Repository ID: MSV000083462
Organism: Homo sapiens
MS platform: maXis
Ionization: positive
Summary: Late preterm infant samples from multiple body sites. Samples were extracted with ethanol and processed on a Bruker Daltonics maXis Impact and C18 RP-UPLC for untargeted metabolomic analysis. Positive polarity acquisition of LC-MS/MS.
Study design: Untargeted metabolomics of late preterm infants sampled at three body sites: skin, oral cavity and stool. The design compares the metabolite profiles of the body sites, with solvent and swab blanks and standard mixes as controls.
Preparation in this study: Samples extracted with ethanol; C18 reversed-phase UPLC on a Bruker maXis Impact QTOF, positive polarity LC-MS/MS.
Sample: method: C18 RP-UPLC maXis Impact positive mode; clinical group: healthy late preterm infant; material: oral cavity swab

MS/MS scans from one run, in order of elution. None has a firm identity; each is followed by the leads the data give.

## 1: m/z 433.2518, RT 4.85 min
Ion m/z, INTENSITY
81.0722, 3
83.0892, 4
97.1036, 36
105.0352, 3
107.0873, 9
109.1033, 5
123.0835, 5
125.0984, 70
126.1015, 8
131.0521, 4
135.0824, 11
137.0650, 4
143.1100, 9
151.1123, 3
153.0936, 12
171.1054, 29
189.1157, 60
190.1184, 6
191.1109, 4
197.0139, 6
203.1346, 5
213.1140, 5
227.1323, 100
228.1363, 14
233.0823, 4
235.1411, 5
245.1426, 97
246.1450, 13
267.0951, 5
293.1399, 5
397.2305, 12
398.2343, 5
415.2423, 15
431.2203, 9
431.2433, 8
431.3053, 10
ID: Mass differences fit H2O to 415.2423, 2 H2O to 397.2305. Low-mass fragments fit 107.0873 C8H11+.

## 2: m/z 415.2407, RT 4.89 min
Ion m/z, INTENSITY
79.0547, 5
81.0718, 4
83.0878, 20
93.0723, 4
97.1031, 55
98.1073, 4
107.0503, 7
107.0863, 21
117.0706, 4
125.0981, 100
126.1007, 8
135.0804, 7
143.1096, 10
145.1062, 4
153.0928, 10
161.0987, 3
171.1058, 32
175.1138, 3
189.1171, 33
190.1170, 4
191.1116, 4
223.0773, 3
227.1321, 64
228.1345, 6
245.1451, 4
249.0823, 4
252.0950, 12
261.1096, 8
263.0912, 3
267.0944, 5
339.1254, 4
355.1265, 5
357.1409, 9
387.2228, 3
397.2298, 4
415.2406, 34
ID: Low-mass fragments fit 125.0981 C8H13O+, 107.0863 C8H11+, 97.1031 C7H13+.

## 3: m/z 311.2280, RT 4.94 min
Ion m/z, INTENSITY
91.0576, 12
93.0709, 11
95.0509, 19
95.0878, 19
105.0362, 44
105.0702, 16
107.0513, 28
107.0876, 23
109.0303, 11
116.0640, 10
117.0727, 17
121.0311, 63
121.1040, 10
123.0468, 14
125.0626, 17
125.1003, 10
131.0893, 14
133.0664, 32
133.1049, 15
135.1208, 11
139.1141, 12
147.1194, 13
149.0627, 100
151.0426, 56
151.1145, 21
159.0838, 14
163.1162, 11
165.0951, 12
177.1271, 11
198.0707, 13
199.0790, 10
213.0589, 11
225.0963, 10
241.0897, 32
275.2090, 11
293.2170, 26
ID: Mass differences fit H2O to 293.2170, 2 H2O to 275.2090. Low-mass fragments fit 107.0876 C8H11+, 95.0509 C6H7O+, 93.0709 C7H9+.

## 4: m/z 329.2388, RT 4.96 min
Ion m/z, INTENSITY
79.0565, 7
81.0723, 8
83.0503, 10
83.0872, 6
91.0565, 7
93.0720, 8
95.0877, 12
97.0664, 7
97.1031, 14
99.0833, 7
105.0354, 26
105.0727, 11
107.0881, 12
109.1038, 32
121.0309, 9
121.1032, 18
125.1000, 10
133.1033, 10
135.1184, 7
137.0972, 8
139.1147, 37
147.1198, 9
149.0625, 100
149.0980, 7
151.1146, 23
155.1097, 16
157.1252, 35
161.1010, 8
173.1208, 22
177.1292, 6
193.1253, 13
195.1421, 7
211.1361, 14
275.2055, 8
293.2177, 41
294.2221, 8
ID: Mass differences fit 2 H2O to 293.2177. Low-mass fragments fit 135.1184 C10H15+, 121.1032 C9H13+, 97.1031 C7H13+, 93.0720 C7H9+, 83.0872 C6H11+.

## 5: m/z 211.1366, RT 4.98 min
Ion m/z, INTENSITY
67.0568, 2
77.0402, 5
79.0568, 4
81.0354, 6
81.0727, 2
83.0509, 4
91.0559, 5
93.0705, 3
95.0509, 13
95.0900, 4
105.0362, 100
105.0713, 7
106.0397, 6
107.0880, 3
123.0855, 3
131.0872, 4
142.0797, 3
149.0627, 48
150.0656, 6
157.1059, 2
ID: Low-mass fragments fit 95.0509 C6H7O+, 81.0354 C5H5O+.

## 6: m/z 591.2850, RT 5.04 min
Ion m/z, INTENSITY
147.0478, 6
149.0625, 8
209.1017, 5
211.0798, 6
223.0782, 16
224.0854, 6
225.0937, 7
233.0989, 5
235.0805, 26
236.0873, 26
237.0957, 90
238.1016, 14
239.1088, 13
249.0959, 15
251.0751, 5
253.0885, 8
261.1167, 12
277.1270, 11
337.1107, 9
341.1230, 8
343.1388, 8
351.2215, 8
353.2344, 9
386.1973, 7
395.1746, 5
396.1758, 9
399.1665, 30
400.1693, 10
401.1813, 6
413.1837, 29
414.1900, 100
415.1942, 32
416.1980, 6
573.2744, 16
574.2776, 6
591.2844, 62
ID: Mass differences fit H2O to 573.2744. Candidate ion formulas, none certain: C28H47O11S+ (100% of fragment height); C25H43N4O12+ (100% of fragment height).

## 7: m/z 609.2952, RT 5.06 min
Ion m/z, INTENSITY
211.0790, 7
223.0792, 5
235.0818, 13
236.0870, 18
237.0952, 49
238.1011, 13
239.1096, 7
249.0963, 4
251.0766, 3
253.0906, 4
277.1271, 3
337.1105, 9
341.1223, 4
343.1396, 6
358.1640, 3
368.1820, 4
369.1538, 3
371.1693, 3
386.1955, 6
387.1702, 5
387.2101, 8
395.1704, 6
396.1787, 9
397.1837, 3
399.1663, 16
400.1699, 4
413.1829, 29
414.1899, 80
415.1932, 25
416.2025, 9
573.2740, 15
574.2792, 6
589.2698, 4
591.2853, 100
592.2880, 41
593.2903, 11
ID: Mass differences fit H2O to 591.2853, 2 H2O to 573.2740. Candidate ion formulas, none certain: C31H45O12+ (94% of fragment height). If right, neutral C31H44O12, [M+H]+.

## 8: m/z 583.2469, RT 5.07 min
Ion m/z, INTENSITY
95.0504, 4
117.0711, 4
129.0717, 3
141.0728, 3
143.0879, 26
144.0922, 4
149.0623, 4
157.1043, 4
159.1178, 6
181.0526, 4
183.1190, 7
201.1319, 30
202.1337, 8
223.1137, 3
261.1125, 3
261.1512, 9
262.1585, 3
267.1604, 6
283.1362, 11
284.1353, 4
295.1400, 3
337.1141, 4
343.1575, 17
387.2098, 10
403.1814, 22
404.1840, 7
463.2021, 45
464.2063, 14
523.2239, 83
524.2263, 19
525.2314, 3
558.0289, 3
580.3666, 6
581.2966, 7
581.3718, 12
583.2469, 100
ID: Mass differences fit C2H4O2 to 523.2239, C6H12O6 to 403.1814. Candidate ion formulas, none certain: C26H39N4O9S+ (89% of fragment height).

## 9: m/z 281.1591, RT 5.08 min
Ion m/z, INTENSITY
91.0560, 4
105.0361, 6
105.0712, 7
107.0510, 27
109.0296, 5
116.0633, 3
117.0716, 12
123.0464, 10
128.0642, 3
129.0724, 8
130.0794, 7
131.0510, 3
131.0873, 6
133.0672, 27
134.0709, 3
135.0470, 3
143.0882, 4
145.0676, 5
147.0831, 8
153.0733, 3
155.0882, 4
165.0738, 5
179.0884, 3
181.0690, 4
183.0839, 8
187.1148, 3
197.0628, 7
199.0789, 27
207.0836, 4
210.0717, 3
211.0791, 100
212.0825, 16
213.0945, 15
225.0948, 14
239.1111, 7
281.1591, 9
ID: Mass differences fit C4H8 to 225.0948, C5H8 to 213.0945. Candidate ion formulas, none certain: C16H25O2S+ (94% of fragment height).

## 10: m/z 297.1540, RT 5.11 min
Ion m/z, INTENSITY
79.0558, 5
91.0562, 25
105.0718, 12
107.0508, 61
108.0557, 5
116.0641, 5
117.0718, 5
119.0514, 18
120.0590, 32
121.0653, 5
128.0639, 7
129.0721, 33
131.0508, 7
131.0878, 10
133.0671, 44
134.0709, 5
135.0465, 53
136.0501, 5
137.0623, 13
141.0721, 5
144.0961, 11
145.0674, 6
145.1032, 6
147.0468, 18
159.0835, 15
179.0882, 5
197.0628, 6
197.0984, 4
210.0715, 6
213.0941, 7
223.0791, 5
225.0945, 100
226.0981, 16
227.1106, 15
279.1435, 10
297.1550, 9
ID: Mass differences fit H2O to 279.1435. Candidate ion formulas, none certain: C16H25O3S+ (96% of fragment height).

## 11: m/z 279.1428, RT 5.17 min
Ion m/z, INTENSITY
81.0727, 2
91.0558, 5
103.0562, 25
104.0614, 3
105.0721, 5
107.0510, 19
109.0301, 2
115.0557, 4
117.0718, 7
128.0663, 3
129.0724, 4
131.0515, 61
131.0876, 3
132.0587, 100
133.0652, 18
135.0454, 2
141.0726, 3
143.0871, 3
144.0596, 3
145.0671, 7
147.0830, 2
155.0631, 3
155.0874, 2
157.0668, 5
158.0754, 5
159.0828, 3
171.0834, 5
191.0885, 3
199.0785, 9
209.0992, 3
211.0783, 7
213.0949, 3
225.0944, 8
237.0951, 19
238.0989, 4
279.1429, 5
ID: Mass differences fit C3H6 to 237.0951. Candidate ion formulas, none certain: C16H23O2S+ (97% of fragment height). Assuming C16H23O2S+: fragments: 237.0951 C13H17O2S+, 225.0944 C12H17O2S+, 211.0783 C11H15O2S+, 199.0785 C10H15O2S+, 133.0652 C9H9O+, 131.0515 C6H11OS+.

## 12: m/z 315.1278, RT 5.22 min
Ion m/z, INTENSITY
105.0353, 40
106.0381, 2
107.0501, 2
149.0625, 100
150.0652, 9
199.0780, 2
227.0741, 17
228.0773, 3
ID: Best ion formula, uncertain: C18H19O5+. Much of the strong signal is not assigned to this ion.

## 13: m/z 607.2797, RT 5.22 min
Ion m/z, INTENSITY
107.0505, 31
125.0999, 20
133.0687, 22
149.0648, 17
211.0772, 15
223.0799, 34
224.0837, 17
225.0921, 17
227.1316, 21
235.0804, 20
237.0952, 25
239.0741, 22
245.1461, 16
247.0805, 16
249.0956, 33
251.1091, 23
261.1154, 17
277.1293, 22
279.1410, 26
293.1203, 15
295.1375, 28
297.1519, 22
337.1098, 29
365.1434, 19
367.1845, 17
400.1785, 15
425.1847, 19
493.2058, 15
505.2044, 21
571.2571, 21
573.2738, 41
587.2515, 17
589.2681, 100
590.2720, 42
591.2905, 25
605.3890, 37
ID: Mass differences fit H2O to 589.2681, 2 H2O to 571.2571.

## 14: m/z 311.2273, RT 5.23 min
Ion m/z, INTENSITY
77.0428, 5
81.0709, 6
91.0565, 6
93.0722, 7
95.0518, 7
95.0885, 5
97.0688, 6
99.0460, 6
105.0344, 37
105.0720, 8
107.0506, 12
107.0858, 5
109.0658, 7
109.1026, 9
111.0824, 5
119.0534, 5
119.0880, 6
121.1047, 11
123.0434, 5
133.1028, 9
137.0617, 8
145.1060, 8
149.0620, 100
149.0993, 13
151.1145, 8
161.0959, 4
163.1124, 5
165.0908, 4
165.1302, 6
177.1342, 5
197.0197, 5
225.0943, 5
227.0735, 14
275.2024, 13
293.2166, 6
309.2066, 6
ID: Low-mass fragments fit 111.0824 C7H11O+, 109.1026 C8H13+, 99.0460 C5H7O2+, 81.0709 C6H9+.

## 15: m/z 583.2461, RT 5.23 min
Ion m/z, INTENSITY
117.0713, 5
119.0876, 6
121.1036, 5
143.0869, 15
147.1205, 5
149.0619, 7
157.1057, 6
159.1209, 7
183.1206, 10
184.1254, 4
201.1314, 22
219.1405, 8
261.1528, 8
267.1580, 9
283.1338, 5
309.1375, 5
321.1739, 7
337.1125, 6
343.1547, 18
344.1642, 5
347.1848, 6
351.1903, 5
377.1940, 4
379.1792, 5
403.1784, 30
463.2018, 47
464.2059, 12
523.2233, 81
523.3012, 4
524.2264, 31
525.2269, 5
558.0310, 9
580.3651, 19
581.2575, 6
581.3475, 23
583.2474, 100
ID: Mass differences fit C2H4O2 to 523.2233, C6H12O6 to 403.1784. Candidate ion formulas, none certain: C26H39N4O9S+ (85% of fragment height).
